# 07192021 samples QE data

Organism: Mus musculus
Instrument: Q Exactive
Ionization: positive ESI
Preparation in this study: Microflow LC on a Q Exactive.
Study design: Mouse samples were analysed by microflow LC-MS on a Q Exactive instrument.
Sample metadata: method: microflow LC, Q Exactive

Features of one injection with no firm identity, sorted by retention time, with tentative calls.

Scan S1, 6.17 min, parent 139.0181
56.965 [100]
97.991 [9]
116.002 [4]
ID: Probably not a sample metabolite as such: calcium adduct ion, CaC4H7N2O+. A better scan would help confirm this. Estimated probability 0.90.

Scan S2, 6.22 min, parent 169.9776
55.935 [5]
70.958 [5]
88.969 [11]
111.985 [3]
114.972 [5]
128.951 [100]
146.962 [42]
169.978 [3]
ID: Reads as inorganic or metal-containing ion. Estimated probability 0.80.

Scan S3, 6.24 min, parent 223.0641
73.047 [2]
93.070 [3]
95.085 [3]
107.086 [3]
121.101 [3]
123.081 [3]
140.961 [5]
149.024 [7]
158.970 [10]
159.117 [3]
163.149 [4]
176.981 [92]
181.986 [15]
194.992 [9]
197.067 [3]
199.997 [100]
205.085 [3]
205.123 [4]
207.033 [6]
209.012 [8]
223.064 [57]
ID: Reads as inorganic or metal-containing ion. A better scan would help confirm this. Estimated probability 0.78.

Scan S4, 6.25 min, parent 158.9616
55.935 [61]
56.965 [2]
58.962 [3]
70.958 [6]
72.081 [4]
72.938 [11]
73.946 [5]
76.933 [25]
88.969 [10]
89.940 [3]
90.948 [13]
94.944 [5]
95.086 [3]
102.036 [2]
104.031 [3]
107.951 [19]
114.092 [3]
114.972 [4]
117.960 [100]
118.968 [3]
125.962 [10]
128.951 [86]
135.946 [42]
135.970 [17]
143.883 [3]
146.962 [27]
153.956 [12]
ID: Reads as inorganic or metal-containing ion. Estimated probability 0.80.

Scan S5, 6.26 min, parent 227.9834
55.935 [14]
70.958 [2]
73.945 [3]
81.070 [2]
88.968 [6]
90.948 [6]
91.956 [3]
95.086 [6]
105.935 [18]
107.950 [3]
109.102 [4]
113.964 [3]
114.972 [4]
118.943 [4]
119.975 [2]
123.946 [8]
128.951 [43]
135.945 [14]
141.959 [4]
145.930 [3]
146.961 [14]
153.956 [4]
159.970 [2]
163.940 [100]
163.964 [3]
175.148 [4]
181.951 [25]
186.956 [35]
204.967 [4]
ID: Reads as inorganic or metal-containing ion. Estimated probability 0.80.

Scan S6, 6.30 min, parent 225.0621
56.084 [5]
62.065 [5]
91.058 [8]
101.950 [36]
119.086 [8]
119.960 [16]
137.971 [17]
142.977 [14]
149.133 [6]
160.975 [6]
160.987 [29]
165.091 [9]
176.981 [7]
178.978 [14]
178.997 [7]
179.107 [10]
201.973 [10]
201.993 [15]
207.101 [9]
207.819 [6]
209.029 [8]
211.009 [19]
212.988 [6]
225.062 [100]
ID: No confident match or formula.

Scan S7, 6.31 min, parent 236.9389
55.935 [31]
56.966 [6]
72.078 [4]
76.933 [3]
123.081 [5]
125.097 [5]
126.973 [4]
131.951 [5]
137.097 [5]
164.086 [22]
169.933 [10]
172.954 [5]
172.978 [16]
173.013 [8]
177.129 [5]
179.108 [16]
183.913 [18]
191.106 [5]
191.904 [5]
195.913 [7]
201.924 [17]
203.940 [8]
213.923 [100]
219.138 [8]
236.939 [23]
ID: Reads as inorganic or metal-containing ion. Estimated probability 0.80.

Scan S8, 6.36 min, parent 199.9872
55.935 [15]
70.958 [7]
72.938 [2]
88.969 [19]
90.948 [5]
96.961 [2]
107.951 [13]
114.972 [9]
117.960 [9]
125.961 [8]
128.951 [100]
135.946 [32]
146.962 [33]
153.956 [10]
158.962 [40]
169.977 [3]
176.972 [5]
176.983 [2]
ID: Reads as inorganic or metal-containing ion. Estimated probability 0.80.

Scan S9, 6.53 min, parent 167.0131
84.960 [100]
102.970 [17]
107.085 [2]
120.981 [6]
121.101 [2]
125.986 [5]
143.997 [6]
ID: Reads as inorganic or metal-containing ion. Estimated probability 0.80.

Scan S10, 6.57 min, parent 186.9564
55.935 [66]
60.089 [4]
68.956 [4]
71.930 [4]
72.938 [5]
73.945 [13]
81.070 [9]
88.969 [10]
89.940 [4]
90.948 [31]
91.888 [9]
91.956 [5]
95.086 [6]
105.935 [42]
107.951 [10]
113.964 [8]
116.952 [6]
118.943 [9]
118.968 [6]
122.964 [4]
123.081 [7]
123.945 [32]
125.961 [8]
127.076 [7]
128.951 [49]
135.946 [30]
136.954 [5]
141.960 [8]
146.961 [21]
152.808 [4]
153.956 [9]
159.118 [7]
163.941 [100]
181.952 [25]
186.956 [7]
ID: Reads as inorganic or metal-containing ion. Estimated probability 0.80.

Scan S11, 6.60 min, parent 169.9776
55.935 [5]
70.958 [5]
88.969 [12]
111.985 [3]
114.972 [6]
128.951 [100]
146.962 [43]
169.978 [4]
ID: Reads as inorganic or metal-containing ion. Estimated probability 0.80.

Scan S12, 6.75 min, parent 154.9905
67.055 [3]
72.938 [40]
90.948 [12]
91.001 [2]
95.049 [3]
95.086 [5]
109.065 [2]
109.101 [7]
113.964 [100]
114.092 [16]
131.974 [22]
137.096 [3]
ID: Probably not a sample metabolite as such: iron adduct ion, FeC4H7N2O+. Estimated probability 0.96.

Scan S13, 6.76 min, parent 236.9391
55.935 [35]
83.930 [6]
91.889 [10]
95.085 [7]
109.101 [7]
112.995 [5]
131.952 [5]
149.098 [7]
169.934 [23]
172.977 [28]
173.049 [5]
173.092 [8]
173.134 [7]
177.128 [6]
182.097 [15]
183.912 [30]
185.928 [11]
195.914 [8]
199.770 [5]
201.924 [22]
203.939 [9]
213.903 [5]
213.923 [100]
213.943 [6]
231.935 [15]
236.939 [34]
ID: Reads as inorganic or metal-containing ion. Estimated probability 0.80.

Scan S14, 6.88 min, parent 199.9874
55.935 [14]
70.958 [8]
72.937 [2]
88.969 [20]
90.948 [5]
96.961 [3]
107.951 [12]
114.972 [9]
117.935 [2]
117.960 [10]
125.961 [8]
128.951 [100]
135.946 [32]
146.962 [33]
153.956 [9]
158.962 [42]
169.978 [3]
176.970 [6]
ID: Reads as inorganic or metal-containing ion. Estimated probability 0.80.

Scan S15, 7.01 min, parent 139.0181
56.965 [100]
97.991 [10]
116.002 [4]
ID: Probably not a sample metabolite as such: calcium adduct ion, CaC4H7N2O+. Estimated probability 0.92.

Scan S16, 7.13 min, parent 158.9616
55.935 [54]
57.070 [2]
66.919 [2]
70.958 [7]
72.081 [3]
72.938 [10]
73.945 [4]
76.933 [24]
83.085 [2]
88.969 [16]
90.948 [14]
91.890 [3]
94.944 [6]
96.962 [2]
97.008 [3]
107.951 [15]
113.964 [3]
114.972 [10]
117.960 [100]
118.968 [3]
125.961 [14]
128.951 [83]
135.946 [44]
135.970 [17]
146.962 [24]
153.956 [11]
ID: Reads as inorganic or metal-containing ion. Estimated probability 0.80.
